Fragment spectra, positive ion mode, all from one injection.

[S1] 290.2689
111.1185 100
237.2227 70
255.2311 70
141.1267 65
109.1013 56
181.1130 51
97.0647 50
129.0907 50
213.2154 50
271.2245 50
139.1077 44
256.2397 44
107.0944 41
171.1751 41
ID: Best ion formula, uncertain: C16H36NO3+. A better scan would help confirm this. Much of the strong signal is not assigned to this ion. RT 371 s.

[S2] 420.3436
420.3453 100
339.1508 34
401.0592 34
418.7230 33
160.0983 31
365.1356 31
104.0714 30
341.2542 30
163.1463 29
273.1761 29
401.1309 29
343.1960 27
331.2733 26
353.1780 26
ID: Best ion formula, uncertain: C26H46NO3+. A better scan would help confirm this. Much of the strong signal is not assigned to this ion. RT 382 s.

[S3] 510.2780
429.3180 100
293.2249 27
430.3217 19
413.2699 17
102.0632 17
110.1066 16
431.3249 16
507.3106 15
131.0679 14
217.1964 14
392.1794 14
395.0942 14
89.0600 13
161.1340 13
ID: Fragments with one fitting formula: 89.0600 C4H9O2+. RT 383 s.

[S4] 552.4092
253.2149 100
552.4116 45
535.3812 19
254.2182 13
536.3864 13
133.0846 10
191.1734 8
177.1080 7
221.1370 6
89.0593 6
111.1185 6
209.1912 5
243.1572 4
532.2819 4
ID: Losses from the precursor: NH3 to 535.3812. Fragments with one fitting formula: 89.0593 C4H9O2+. RT 407 s.

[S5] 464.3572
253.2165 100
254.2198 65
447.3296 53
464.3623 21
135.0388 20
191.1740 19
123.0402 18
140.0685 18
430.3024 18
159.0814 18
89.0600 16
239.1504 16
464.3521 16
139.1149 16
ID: Losses from the precursor: NH3 to 447.3296. Fragments with one fitting formula: 89.0600 C4H9O2+. Often a marker: 89.0600 (polyethylene glycol unit); isomers are possible. RT 408 s.

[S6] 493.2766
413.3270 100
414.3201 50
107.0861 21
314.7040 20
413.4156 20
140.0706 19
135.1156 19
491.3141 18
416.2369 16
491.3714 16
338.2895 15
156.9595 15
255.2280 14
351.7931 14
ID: Best ion formula, uncertain: C22H46NaO8S+. A better scan would help confirm this. RT 428 s.

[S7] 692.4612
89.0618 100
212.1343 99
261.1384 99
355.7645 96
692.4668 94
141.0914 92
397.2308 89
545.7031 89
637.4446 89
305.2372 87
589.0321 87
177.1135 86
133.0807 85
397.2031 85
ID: Best ion formula, uncertain: C35H66NO12+. This spectrum alone may not be enough to confirm it. RT 431 s.

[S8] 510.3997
255.2314 100 C16H31O2+
256.2334 18
493.3696 14 C26H53O8+ loss of NH3
510.3965 8 C26H56NO8+ (precursor)
89.0598 3
ID: Tentatively CCCCCCCCCCCCCC(=O)OCCOCCOCCOCCOCCOCCO or a related isomer (C26H52O8, [M+NH4]+). Class: Fatty Acyls. Estimated probability 0.57. RT 435 s.
Possible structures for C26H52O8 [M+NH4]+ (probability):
- CCCCCCCCCCCCCC(=O)OCCOCCOCCOCCOCCOCCO 57%
- not listed 43%

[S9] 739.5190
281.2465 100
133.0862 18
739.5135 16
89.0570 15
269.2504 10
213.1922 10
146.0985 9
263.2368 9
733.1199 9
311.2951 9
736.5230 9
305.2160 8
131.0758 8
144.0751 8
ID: Unknown. RT 441 s.

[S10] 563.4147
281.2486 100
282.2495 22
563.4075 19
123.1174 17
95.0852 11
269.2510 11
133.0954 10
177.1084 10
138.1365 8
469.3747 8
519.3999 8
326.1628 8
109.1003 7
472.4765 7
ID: Fragments with one fitting formula: 123.1174 C9H15+. RT 446 s.

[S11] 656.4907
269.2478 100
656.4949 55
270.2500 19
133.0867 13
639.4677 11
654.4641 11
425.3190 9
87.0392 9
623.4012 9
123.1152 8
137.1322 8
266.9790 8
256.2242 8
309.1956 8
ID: Fragments with one fitting formula: 137.1322 C10H17+. RT 446 s.

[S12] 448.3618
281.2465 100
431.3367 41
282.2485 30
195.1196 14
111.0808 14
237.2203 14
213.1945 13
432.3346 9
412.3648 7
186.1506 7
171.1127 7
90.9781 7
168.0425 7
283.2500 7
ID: Best ion formula, uncertain: C24H50NO6+. This ion alone may not settle the call. Much of the strong signal is not assigned to this ion. RT 449 s.

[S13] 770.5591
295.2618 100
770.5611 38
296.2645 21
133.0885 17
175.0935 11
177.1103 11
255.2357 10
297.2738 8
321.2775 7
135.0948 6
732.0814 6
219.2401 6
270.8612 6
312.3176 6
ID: Not annotated. RT 456 s.

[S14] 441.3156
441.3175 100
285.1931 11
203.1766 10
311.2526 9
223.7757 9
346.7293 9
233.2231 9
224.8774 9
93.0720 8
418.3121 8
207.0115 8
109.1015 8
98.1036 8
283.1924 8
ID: Fragments with one fitting formula: 109.1015 C8H13+. RT 456 s.

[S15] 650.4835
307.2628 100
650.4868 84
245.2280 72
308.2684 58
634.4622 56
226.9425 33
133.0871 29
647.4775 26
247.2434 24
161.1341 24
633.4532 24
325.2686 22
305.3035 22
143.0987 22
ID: Losses from the precursor: NH3 to 633.4532. RT 460 s.

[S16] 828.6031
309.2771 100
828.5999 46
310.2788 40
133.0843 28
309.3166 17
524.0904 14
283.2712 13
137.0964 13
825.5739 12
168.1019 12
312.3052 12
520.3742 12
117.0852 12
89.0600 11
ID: Fragments with one fitting formula: 89.0600 C4H9O2+. RT 474 s.

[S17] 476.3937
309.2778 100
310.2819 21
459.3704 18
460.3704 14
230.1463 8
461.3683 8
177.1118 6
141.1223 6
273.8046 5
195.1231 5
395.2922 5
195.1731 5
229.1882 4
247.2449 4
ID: Likely formula C26H50O6 ([M+NH4]+, ion C26H54NO6+). Much of the strong signal is not assigned to this ion. RT 483 s.

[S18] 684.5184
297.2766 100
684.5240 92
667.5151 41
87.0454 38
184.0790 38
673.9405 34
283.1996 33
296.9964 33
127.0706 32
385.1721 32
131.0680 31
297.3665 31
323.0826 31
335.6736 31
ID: Fragments with one fitting formula: 87.0454 C4H7O2+. RT 484 s.

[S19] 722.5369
335.2924 100
722.5388 55 C36H77NNaO11+ (precursor)
336.2957 20
177.1085 20
191.1802 16 C14H23+
705.5092 13 C36H74NaO11+ loss of NH3
706.5143 11
109.1013 10 C8H13+
289.2531 10 C20H33O+
218.1436 9
347.1294 9
124.0787 9
133.0843 9 C6H13O3+
315.3253 9 C20H43O2+
ID: Best ion formula, uncertain: C36H77NNaO11+. This ion alone may not settle the call. Estimated probability 0.63. RT 488 s.

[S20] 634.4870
335.2934 100
634.4857 69 C32H69NNaO9+ (precursor)
617.4611 28 C32H66NaO9+ loss of NH3
618.4608 26
225.1635 15 C17H21+
298.2748 14 C18H36NO2+
141.0958 14
162.0560 14 C9H8NO2+
309.2892 14
286.0025 14
170.1154 13 C7H17NNaO2+
382.9543 13
566.7147 13
115.0780 13
ID: Best ion formula, uncertain: C32H69NNaO9+. This ion alone may not settle the call. Estimated probability 0.59. RT 491 s.

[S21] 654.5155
311.2929 100 C20H39O2+
654.5112 36 C34H72NO10+ (precursor)
312.3020 24
637.4996 24
313.3029 20
102.9934 13
133.0835 11
200.1340 11
118.0986 10
284.9086 10
599.3986 10
274.1864 10
371.2358 10
261.2159 9
ID: Best ion formula, uncertain: C34H72NO10+. A better scan would help confirm this. Estimated probability 0.72. RT 505 s.
Possible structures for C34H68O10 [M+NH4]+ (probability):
- CCCCCCCCCCCCCCCCCC(=O)OCCOCCOCCOCCOCCOCCOCCOCCO 28%
- not listed 72%

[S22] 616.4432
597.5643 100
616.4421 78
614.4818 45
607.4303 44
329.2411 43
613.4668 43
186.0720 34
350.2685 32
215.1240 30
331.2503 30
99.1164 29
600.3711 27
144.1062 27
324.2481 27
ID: Fragments with one fitting formula: 99.1164 C7H15+. RT 509 s.

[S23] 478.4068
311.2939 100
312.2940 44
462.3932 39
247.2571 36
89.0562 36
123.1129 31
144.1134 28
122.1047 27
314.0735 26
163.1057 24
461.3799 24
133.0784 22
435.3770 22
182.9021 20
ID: Best ion formula, uncertain: C26H56NO6+. A better scan would help confirm this. Much of the strong signal is not assigned to this ion. RT 512 s.

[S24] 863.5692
443.2740 100
444.2735 49
445.2846 16
288.0310 15
769.7451 13
849.0142 13
422.2338 12
860.6737 12
684.6975 12
859.5309 12
861.6262 12
442.7967 12
728.4142 12
137.0966 12 C9H13O+
ID: Likely formula C25H40O5 ([2M+Na]+, ion C50H80NaO10+). This ion alone may not settle the call. Estimated probability 0.81. RT 514 s.

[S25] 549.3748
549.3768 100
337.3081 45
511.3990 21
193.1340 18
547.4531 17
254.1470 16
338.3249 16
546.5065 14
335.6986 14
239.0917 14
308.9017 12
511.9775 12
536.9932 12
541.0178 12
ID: Best ion formula, uncertain: C30H54NaO7+. This ion alone may not settle the call. RT 515 s.

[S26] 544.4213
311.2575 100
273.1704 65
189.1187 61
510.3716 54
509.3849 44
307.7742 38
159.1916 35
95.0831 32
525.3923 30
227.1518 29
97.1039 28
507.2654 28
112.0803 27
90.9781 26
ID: Best ion formula, uncertain: C30H58NO7+. Much of the strong signal is not assigned to this ion. RT 515 s.

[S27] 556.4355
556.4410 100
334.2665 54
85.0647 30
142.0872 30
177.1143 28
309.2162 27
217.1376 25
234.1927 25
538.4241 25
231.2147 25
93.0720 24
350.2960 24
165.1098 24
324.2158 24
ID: Losses from the precursor: H2O to 538.4241. Fragments with one fitting formula: 142.0872 C7H12NO2+. RT 519 s.

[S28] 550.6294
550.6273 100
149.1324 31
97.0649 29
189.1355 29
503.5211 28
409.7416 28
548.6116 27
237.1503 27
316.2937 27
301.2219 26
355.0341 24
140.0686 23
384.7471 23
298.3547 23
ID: Best ion formula, uncertain: C38H80N+. Much of the strong signal is not assigned to this ion. RT 530 s.

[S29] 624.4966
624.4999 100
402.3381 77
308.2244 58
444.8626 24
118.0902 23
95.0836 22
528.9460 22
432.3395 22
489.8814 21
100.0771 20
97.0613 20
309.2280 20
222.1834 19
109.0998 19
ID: Fragments with one fitting formula: 100.0771 C5H10NO+. RT 566 s.

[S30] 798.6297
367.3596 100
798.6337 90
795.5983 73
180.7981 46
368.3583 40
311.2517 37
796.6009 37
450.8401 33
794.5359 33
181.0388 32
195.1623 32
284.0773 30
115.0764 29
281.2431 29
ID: Fragments with one fitting formula: 115.0764 C6H11O2+. RT 573 s.

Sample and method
Sample origin: Homo sapiens
Instrument: maXis
Study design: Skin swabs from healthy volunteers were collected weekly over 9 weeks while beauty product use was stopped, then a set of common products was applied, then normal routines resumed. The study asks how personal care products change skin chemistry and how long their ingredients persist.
Sample: material: skin swab, Face; method: C18 positive ESI, maXis Q-TOF; clinical group: healthy; treatment: no beauty products; time: week 1.5
Project: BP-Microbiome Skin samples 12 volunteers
